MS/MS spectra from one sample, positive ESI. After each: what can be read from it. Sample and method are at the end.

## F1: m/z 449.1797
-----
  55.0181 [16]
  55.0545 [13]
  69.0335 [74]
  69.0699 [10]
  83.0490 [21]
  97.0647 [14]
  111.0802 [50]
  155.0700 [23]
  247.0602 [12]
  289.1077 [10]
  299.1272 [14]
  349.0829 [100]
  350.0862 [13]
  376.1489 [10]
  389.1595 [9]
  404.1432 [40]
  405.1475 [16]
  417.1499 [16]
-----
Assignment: Small ions: 155.0700 C8H11O3+, 111.0802 C7H11O+, 97.0647 C6H9O+, 83.0490 C5H7O+, 69.0699 C5H9+, 69.0335 C4H5O+, 55.0545 C4H7+, 55.0181 C3H3O+. Retention 324 s.

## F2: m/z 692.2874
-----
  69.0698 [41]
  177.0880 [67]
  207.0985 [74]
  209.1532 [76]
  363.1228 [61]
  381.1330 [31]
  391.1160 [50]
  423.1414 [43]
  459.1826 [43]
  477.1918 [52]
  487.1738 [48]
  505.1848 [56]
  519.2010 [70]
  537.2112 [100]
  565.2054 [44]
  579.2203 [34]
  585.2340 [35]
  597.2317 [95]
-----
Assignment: Tentative composition C34H46NO14+. Another ion of the same compound would help confirm this. Retention 325 s.

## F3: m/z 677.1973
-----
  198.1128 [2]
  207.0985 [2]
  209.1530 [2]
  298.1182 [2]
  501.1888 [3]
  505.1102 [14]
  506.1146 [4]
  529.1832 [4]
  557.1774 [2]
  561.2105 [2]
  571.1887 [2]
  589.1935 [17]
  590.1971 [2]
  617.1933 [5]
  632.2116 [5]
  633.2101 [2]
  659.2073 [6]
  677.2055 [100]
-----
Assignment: Precursor loses CO2 to 633.2101. Retention 325 s.

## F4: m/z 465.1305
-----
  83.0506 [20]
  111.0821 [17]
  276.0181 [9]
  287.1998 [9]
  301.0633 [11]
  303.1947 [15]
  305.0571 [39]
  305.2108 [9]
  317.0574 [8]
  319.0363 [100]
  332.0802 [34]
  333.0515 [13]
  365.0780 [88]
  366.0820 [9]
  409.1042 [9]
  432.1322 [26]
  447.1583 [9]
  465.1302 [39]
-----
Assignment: Tentative composition C29H21O6+. Possibly formed in the source. Retention 325 s.

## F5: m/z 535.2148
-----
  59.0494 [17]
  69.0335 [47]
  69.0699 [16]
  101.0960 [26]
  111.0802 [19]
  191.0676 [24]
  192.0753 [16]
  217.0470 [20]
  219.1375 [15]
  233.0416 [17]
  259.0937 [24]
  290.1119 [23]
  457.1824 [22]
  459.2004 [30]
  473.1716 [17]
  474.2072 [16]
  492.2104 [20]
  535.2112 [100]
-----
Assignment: Tentative formulas, best first: C26H32N4NaO7+, score 0.11. Precursor loses HNCO to 492.2104. Small ions: 111.0802 C7H11O+, 101.0960 C6H13O+, 69.0699 C5H9+, 69.0335 C4H5O+, 59.0494 C3H7O+. Retention 326 s.

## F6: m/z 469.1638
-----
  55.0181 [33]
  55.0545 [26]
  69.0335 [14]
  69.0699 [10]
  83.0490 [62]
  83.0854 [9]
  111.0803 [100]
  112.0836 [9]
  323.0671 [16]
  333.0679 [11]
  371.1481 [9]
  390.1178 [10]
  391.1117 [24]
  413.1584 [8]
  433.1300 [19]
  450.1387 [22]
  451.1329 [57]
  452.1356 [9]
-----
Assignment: Small ions: 111.0803 C7H11O+, 83.0854 C6H11+, 83.0490 C5H7O+, 69.0699 C5H9+, 69.0335 C4H5O+, 55.0545 C4H7+, 55.0181 C3H3O+. Retention 326 s.

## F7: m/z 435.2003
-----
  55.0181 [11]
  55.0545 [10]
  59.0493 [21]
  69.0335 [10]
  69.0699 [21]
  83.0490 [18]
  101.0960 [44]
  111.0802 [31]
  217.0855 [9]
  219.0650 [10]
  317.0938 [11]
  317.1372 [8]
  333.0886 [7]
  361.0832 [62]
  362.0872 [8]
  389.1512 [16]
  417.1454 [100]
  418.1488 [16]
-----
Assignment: Tentative composition C23H31O8+. Retention 326 s.

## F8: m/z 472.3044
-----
  55.0181 [3]
  55.0545 [3]
  83.0490 [11] [C5H7O+]
  111.0803 [7] [C7H11O+]
  112.0835 [2]
  220.1692 [100] [C14H22NO+]
  221.1726 [8]
  235.1322 [4] [C14H19O3+]
  291.0782 [5]
  309.0878 [3]
  365.1348 [2]
  397.1163 [2]
  426.1645 [6]
  441.1880 [25]
  454.1446 [4]
  454.2944 [24] [C28H40NO4+ (loss of H2O)]
  455.2976 [4]
-----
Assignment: Ion C28H42NO5+, likely [M+H]+ of C28H41NO5; structure open. Retention 327 s.
Possible structures for C28H41NO5 [M+H]+ (probability): Phomacin F, CC(=O)CC1CC(=O)CC(CO)CC(C)=CC2C=C(C)C(C)C3C(CC(C)C)NC(=O)C23C1=O: 0.38; other: 0.62

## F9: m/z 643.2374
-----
  59.0605 [33]
  69.0699 [33] [C5H9+]
  81.0697 [30] [C6H9+]
  195.0625 [28]
  209.1532 [100] [C13H21O2+]
  281.0991 [38]
  296.1018 [37]
  349.1059 [28] [C21H17O5+]
  363.1214 [48] [C22H19O5+]
  365.1370 [35] [C22H21O5+]
  391.1147 [36]
  409.1257 [37] [C23H21O7+]
  459.1784 [29] [C28H27O6+]
  477.1897 [30] [C28H29O7+]
  487.1742 [33]
  505.1848 [55] [C29H29O8+]
  523.1967 [33] [C29H31O9+]
  565.2062 [36] [C31H33O10+ (loss of C2H6O3)]
-----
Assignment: Ion C33H39O13+, likely [M+H]+ of C33H38O13; structure open. Retention 330 s.

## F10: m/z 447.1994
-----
  55.0180 [9] [C3H3O+]
  55.0544 [8] [C4H7+]
  75.0439 [8] [C3H7O2+]
  83.0489 [17] [C5H7O+]
  111.0802 [23] [C7H11O+]
  285.1480 [16] [C18H21O3+]
  287.1268 [28] [C17H19O4+]
  287.1991 [10] [C19H27O2+]
  297.1109 [8] [C18H17O4+]
  313.1428 [11] [C19H21O4+]
  327.1578 [11] [C20H23O4+]
  353.1739 [16] [C22H25O4+ (loss of C2H6O4)]
  371.1472 [9] [C21H23O6+ (loss of C3H8O2)]
  385.2006 [17] [C23H29O5+ (loss of CH2O3)]
  397.1634 [10] [C23H25O6+ (loss of CH6O2)]
  415.1739 [100] [C23H27O7+ (loss of CH4O)]
  416.1774 [14]
  429.1882 [8] [C24H29O7+ (loss of H2O)]
-----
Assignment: Tentative composition C24H31O8+. Retention 332 s.
Possible structures for C24H30O8 [M+H]+ (probability): COC(=O)CC1C2(C)C3=C(C)C(=O)CC3OC2C(O)C2C(C)(C(=O)OC)C=CC(=O)C21C: 0.14; COC(=O)C1C(O)C2=CC(=O)CCC2(C)C23OC2CC2(C)C(CCC24CC(O)C(=O)O4)C13: 0.09; other: 0.77

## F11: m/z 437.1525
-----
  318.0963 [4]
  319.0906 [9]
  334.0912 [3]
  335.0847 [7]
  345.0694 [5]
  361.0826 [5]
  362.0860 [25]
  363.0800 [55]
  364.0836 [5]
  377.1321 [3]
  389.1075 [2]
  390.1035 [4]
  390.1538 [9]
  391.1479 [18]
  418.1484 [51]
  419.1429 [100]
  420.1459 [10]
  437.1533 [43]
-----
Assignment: Precursor loses H2O to 419.1429, CH2O2 to 391.1479. Retention 333 s.

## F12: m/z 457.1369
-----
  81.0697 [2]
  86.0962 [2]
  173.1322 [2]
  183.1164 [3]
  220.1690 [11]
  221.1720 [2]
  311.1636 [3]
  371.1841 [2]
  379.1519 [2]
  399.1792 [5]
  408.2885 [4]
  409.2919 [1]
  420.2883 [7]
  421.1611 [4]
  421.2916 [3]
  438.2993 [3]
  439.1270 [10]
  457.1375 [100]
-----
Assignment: Precursor loses H2O to 439.1270, HCl to 421.1611. Small ions: 173.1322 C13H17+, 86.0962 C5H12N+, 81.0697 C6H9+. Retention 333 s.

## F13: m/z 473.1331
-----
  69.0334 [28] [C4H5O+]
  83.0490 [6] [C5H7O+]
  107.0853 [17] [C8H11+]
  111.0802 [8] [C7H11O+]
  139.1115 [46] [C9H15O+]
  155.0699 [6] [C8H11O3+]
  165.0519 [6] [C7H10NaO3+]
  220.1691 [14]
  331.0698 [48] [C16H17ClNaO4+]
  332.0738 [5]
  372.0720 [100] [C18H18ClNaO5+•]
  373.0795 [69] [C18H19ClNaO5+]
  374.0838 [7]
  426.1634 [5]
  429.1041 [16]
  441.1883 [18]
  445.1378 [6] [C22H27ClNaO6+ (loss of CO)]
  473.1273 [26] [C23H27ClNaO7+ precursor]
-----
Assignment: [M+Na]+ of C23H27ClO7; best candidate, uncertain: Empagliflozin, OCC1OC(c2ccc(Cl)c(Cc3ccc(OC4CCOC4)cc3)c2)C(O)C(O)C1O. Retention 333 s.
Possible structures for C23H27ClO7 [M+Na]+ (probability): Empagliflozin, OCC1OC(c2ccc(Cl)c(Cc3ccc(OC4CCOC4)cc3)c2)C(O)C(O)C1O: 0.57; other: 0.43

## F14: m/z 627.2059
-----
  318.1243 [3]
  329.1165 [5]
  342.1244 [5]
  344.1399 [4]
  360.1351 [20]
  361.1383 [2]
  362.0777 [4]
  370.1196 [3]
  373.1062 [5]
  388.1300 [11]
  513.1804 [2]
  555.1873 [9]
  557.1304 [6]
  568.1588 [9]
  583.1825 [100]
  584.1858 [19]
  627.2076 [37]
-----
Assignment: Tentative formulas, best first: C32H35O13+, score 0.67. If right, neutral C32H34O13, [M+H]+. Assuming C32H35O13+: peaks explained: 583.1825 C30H31O12+, 557.1304 C27H25O13+, 555.1873 C29H31O11+, 373.1062 C23H17O5+, 329.1165 C22H17O3+. Retention 335 s.

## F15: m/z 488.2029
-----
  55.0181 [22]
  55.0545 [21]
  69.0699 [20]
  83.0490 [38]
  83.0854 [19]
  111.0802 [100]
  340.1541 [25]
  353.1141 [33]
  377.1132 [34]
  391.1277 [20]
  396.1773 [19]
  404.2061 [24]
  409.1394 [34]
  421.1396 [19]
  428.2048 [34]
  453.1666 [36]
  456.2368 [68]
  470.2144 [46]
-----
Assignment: Precursor loses H2O + NH3 to 453.1666. Small ions: 111.0802 C7H11O+, 83.0854 C6H11+, 83.0490 C5H7O+, 69.0699 C5H9+, 55.0545 C4H7+, 55.0181 C3H3O+. Retention 336 s.

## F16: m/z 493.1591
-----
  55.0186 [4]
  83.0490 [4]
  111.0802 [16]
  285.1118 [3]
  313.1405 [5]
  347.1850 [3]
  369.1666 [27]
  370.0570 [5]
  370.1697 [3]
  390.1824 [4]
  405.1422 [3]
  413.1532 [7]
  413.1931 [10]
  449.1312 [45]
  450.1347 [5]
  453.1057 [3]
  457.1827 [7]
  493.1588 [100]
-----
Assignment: Precursor loses HCl to 457.1827, HPO3 to 413.1931. Small ions: 111.0802 C7H11O+, 83.0490 C5H7O+. Retention 336 s.

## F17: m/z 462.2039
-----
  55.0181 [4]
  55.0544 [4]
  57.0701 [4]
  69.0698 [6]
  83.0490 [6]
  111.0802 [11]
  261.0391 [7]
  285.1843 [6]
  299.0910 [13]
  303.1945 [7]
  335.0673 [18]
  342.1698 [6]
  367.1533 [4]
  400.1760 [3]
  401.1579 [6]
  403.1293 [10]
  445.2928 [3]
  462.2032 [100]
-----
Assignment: Tentative formulas, best first: C24H33NO6P+, score 0.12. Precursor loses C3H9N to 403.1293. Small ions: 111.0802 C7H11O+, 83.0490 C5H7O+, 69.0698 C5H9+, 57.0701 C4H9+, 55.0544 C4H7+, 55.0181 C3H3O+. Retention 336 s.

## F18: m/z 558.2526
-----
  57.0701 [15] [C4H9+]
  59.0493 [44] [C3H7O+]
  69.0698 [36] [C5H9+]
  83.0490 [42] [C5H7O+]
  97.0647 [14] [C6H9O+]
  101.0959 [100] [C6H13O+]
  111.0802 [12] [C7H11O+]
  271.0962 [13] [C16H15O4+]
  303.1217 [10] [C17H19O5+]
  317.1376 [15] [C18H21O5+]
  345.1326 [14]
  397.1645 [11] [C23H25O6+]
  403.1738 [13]
  429.1903 [43] [C24H29O7+]
  473.1795 [20] [C25H29O9+ (loss of CH11NO3)]
  491.1909 [11] [C25H31O10+ (loss of CH9NO2)]
  495.2221 [12] [C25H35O10+ (loss of CH5NO2)]
  523.2165 [38] [C26H35O11+ (loss of H2O + NH3)]
-----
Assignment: Tentative composition C26H40NO12+. Retention 338 s.

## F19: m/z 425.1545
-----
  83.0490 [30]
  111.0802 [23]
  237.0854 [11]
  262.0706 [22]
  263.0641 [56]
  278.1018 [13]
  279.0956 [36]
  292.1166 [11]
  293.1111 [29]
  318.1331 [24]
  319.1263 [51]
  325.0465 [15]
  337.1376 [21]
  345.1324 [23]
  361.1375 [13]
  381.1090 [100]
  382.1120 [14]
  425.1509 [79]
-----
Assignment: Precursor loses CH2O2 + H2O to 361.1375. Small ions: 111.0802 C7H11O+, 83.0490 C5H7O+. Retention 338 s.

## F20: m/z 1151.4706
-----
  195.0623 [23] [C8H12NaO4+]
  273.0938 [15] [C10H18NaO7+]
  281.0987 [46] [C12H18NaO6+]
  299.1090 [6] [C12H20NaO7+]
  359.1301 [19] [C14H24NaO9+]
  367.1350 [31] [C16H24NaO8+]
  385.1456 [7] [C16H26NaO9+]
  445.1666 [18] [C18H30NaO11+]
  453.1716 [18] [C20H30NaO10+]
  531.2034 [13]
  539.2086 [10]
  557.2186 [6]
  617.2388 [12]
  643.2546 [6] [C28H44NaO15+]
  703.2750 [10] [C30H48NaO17+]
  789.3115 [8] [C34H54NaO19+]
  875.3480 [6] [C38H60NaO21+]
  1151.4700 [100] [C50H80NaO28+ precursor]
-----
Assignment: Tentative composition C50H80NaO28+. Retention 339 s.

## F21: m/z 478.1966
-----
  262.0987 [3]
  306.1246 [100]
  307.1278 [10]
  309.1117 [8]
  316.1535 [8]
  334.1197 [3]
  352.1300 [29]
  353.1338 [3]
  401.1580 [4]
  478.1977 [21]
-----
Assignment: Tentative formulas, best first: C21H33N3NaO6S+, score 0.18. Retention 340 s.

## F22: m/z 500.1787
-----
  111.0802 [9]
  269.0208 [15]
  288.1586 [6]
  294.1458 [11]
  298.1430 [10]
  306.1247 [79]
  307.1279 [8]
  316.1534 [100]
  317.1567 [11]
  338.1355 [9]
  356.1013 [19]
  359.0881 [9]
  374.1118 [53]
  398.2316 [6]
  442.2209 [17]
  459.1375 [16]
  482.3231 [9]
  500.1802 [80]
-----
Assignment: Tentative formulas, best first: C21H31N3O9P+, score 0.12. Small ions: 111.0802 C7H11O+. Retention 341 s.

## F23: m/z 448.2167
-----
  55.0180 [4] [C3H3O+]
  55.0544 [6] [C4H7+]
  57.0701 [7] [C4H9+]
  69.0334 [100] [C4H5O+]
  83.0489 [16] [C5H7O+]
  87.0438 [5] [C4H7O2+]
  111.0802 [13] [C7H11O+]
  155.0699 [44] [C8H11O3+]
  232.9995 [5]
  241.1063 [6] [C12H17O5+]
  259.1163 [5] [C12H19O6+]
  289.0618 [16]
  303.0772 [14]
  331.0722 [23]
  333.0516 [6]
  349.0826 [30]
  389.1138 [48]
  431.1240 [5]
-----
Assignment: Tentative composition C20H34NO10+. Retention 342 s.

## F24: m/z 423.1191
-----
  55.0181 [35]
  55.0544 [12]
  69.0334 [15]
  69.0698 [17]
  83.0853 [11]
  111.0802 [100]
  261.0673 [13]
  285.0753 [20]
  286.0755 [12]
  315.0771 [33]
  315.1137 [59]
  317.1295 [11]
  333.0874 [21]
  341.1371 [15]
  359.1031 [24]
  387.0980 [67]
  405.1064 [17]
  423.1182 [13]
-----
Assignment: Tentative formulas, best first: C20H24O8P+, score 0.66; C21H24ClO7+, score 0.21. If right, neutral C20H23O8P, [M+H]+. Assuming C20H24O8P+: fragment formulas: 387.0980 C20H20O6P+, 359.1031 C19H20O5P+, 341.1371 C20H21O5+, 333.0874 C17H18O5P+, 317.1295 C18H22O3P+, 315.1137 C18H20O3P+, 315.0771 C17H16O4P+, 285.0753 C16H13O5+, 261.0673 C14H14O3P+, 111.0802 C7H11O+, 83.0853 C6H11+, 69.0698 C5H9+, 69.0334 C4H5O+, 55.0544 C4H7+, 55.0181 C3H3O+. Precursor loses 2 H2O to 387.0980, CH2O2 + H2O to 359.1031, C6H10O5 to 261.0673. Retention 342 s.

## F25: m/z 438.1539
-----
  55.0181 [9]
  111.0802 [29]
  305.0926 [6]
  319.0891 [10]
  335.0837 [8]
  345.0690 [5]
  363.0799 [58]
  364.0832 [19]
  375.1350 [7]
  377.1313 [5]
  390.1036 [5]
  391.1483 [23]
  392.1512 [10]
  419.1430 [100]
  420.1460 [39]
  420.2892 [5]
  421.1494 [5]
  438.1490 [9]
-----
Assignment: Small ions: 111.0802 C7H11O+, 55.0181 C3H3O+. Retention 344 s.

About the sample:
Source: Alternaria
Instrument: Q Exactive
Study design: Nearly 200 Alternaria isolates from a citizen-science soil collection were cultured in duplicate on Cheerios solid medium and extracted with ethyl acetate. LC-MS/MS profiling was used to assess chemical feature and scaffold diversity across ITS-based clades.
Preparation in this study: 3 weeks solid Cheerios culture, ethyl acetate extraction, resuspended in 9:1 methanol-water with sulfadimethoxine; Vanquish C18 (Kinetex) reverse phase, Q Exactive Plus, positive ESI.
Material: fungal culture extract
Method: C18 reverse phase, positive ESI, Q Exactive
Extract: ethyl acetate
Time: 3 weeks
Project: Chemical and Genetic Fungal Diversity
Repository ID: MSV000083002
